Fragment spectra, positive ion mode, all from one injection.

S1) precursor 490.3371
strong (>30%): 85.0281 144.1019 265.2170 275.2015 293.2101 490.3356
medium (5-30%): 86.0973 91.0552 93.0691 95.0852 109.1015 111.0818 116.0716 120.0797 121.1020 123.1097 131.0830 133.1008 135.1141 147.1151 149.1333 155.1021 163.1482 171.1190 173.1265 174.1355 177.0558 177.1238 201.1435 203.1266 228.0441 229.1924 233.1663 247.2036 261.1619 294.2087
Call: By mass alone: 163.1482 C12H19+, 144.1019 C7H14NO2+, 133.1008 C10H13+, 109.1015 C8H13+, 95.0852 C7H11+, 85.0281 C4H5O2+. Retention 4.4 min.

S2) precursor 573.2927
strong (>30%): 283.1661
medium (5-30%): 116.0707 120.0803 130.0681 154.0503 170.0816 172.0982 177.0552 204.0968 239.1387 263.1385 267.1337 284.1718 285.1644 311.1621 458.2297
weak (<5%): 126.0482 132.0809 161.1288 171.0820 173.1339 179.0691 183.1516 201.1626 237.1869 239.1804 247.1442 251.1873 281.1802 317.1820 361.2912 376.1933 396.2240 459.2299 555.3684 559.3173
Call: By mass alone: 170.0816 C8H12NO3+, 154.0503 C7H8NO3+, 120.0803 C8H10N+, 116.0707 C5H10NO2+. Retention 5.1 min.

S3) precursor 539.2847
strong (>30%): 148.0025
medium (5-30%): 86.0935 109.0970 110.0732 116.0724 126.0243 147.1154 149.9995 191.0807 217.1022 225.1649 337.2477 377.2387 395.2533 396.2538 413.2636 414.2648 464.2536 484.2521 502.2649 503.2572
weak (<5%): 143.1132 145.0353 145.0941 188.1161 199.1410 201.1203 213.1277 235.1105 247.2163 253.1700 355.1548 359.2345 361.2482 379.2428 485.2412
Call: Tentatively Taurocholic acid, CC(CCC(=O)NCCS(=O)(=O)O)C1CCC2C3C(O)CC4CC(O)CCC4(C)C3CC(O)C12C or a related isomer (C26H45NO7S, [M+Na]+). The selected precursor is its M+1 isotope peak. Retention 4.6 min.

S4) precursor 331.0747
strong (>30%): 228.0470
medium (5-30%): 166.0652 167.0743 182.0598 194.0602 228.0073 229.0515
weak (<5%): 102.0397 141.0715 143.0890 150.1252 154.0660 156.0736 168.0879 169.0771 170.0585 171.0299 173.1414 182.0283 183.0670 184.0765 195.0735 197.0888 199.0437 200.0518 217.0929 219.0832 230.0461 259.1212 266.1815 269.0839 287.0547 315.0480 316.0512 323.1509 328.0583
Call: Best ion formula, uncertain: C16H15N2O4S+. Retention 4.9 min.
Peak assignments: 228.0470 C13H10NOS+; 194.0602 C13H8NO+; 182.0598 C12H8NO+; 166.0652 C12H8N+

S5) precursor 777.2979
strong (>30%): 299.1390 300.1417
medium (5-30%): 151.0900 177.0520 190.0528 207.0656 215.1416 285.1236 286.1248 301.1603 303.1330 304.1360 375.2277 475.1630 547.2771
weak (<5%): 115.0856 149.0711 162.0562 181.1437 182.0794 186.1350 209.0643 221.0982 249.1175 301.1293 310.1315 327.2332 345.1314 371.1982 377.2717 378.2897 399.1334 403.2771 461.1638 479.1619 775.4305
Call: Best ion formula, uncertain: C39H45N4O13+. A better scan would help confirm this. Retention 5.0 min.
Peak assignments: 479.1619 C17H27N4O12+; 475.1630 C30H23N2O4+; 461.1638 C20H29O12+; 399.1334 C24H19N2O4+; 375.2277 C21H31N2O4+; 303.1330 C16H19N2O4+; 301.1603 C10H25N2O8+; 301.1293 C15H17N4O3+; 299.1390 C17H19N2O3+; 286.1248 C8H20N3O8+; 285.1236 C16H17N2O3+; 181.1437 C9H17N4+

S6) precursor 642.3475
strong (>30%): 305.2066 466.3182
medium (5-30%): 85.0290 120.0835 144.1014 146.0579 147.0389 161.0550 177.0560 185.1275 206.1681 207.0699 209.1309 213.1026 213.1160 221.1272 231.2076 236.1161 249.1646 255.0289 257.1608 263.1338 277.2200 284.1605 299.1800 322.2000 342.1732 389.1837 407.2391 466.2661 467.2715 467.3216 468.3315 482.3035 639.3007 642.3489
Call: Best ion formula, uncertain: C32H52NO12+. A better scan would help confirm this. Retention 5.0 min.

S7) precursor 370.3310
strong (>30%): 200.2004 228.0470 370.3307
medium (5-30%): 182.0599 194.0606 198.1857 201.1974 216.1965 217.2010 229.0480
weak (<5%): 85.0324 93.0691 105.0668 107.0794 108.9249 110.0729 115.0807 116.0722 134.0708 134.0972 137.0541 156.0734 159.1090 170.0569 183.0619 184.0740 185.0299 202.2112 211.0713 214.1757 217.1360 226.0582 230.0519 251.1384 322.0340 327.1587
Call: Best ion formula, uncertain: C22H44NO3+. Retention 5.1 min.

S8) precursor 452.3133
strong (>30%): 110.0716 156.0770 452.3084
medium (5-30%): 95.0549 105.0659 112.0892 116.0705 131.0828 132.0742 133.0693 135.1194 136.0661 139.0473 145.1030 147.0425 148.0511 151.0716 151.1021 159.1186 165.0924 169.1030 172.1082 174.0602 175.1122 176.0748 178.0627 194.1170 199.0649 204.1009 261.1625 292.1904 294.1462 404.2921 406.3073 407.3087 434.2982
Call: Best ion formula, uncertain: C24H42N3O5+. A better scan would help confirm this. Retention 4.8 min.
Peak assignments: 452.3084 C24H42N3O5+ precursor; 406.3073 C23H40N3O3+ (CH2O2 lost); 292.1904 C17H26NO3+; 204.1009 C12H14NO2+; 194.1170 C11H16NO2+; 175.1122 C12H15O+; 172.1082 C7H14N3O2+; 156.0770 C6H10N3O2+; 151.0716 C4H11N2O4+; 148.0511 C7H6N3O+; 147.0425 C7H5N3O+•; 116.0705 C5H10NO2+; 110.0716 C5H8N3+; 105.0659 C3H9N2O2+

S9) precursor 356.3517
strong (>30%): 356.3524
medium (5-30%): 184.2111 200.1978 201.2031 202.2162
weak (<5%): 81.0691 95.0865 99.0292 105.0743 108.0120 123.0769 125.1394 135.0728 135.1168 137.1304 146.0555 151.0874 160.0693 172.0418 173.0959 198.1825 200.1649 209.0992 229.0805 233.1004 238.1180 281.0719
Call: The ion is C22H46NO2+. A better scan would help confirm this. Retention 5.0 min.

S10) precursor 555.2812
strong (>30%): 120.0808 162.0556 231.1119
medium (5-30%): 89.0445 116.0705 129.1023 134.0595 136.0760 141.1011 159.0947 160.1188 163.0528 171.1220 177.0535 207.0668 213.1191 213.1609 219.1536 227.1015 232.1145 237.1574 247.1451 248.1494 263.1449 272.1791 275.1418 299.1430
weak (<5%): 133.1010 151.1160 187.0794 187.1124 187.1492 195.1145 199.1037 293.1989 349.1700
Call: Ion C29H39N4O7+, likely [M+H]+ of C29H38N4O7; structure open. Retention 4.9 min.
Ranked candidates for C29H38N4O7 [M+H]+: CC(C)CC(N)C(=O)NC(C(=O)NC(Cc1ccccc1)C(=O)N1CCCC1C(=O)O)C(O)c1ccc(O)cc1 (in silico), p=14%; CC(C)CC(NC(=O)C(N)C(O)c1ccc(O)cc1)C(=O)NC(Cc1ccccc1)C(=O)N1CCCC1C(=O)O (in silico), p=3%; other, p=83%
Peak assignments: 299.1430 C22H19O+; 275.1418 C20H19O+; 248.1494 C11H22NO5+; 231.1119 C13H15N2O2+; 227.1015 C10H15N2O4+; 213.1191 C5H17N4O5+; 207.0668 C12H7N4+; 199.1037 C4H15N4O5+; 187.1124 C13H15O+; 177.0535 C10H9O3+; 162.0556 C9H8NO2+; 141.1011 C7H13N2O+; 136.0760 C8H10NO+; 134.0595 C8H8NO+; 133.1010 C10H13+; 129.1023 C6H13N2O+; 120.0808 C8H10N+; 116.0705 C5H10NO2+

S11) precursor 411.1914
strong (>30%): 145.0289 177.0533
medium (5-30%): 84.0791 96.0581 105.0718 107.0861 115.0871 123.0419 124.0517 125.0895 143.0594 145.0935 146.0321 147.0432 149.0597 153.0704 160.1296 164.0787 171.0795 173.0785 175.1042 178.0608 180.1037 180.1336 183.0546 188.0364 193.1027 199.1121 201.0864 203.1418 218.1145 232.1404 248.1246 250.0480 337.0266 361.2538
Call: Ion C23H27N2O5+, likely [M+H]+ of C23H26N2O5; structure open. Retention 4.5 min.

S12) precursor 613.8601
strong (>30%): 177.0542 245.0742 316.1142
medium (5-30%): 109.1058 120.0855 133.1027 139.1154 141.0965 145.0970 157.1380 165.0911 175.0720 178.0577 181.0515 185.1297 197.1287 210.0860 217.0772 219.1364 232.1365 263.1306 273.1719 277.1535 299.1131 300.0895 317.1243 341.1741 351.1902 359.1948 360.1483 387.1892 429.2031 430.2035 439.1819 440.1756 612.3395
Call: By mass alone: 165.0911 C10H13O2+, 145.0970 C6H13N2O2+. Retention 4.9 min.

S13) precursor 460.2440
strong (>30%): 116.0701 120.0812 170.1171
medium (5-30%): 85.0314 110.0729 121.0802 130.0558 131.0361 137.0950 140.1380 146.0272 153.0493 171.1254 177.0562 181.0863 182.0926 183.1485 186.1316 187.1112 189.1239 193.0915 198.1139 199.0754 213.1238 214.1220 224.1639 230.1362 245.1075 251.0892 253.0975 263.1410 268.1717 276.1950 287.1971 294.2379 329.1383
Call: Ion C24H34N3O6+, likely [M+H]+ of C24H33N3O6; structure open. A better scan would help confirm this. Retention 4.5 min.
Peak assignments: 329.1383 C19H21O5+; 287.1971 C14H27N2O4+; 276.1950 C17H26NO2+; 263.1410 C17H17N3+•; 253.0975 C15H13N2O2+; 245.1075 C17H13N2+; 224.1639 C13H22NO2+; 214.1220 C14H16NO+; 213.1238 C10H17N2O3+; 199.0754 C13H11O2+; 189.1239 C8H17N2O3+; 187.1112 C13H15O+; 183.1485 C10H19N2O+; 181.0863 C10H13O3+; 177.0562 C13H7N+•; 170.1171 C9H16NO2+; 120.0812 C8H10N+; 116.0701 C5H10NO2+

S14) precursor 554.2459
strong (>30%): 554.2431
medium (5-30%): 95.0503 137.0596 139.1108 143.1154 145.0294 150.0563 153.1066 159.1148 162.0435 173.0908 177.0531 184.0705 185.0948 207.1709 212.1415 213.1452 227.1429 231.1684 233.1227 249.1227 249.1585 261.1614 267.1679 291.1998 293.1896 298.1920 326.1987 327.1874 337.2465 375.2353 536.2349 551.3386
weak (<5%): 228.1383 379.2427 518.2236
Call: Mass differences fit H2O to 536.2349, 2 H2O to 518.2236. Retention 4.6 min.

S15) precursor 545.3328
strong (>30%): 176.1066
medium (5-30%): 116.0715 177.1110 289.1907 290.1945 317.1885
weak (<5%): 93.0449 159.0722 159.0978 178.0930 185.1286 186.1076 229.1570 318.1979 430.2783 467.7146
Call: Ion C29H45N4O6+, likely [M+H]+ of C29H44N4O6; structure open. Retention 4.4 min.
Peak assignments: 289.1907 C17H25N2O2+; 176.1066 C11H14NO+

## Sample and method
Species: Mus musculus
MS platform: maXis
Preparation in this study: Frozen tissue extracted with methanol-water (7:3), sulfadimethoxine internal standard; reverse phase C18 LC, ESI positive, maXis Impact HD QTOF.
This injection: health: healthy; background: antibiotic treated (ampicillin, vancomycin, neomycin, metronidazole); material: feces; method: C18 reverse phase, ESI positive, maXis Impact HD; treatment: vehicle gavage; extract: methanol-water (7:3)
Project: Antibiotic Mice All Tissue
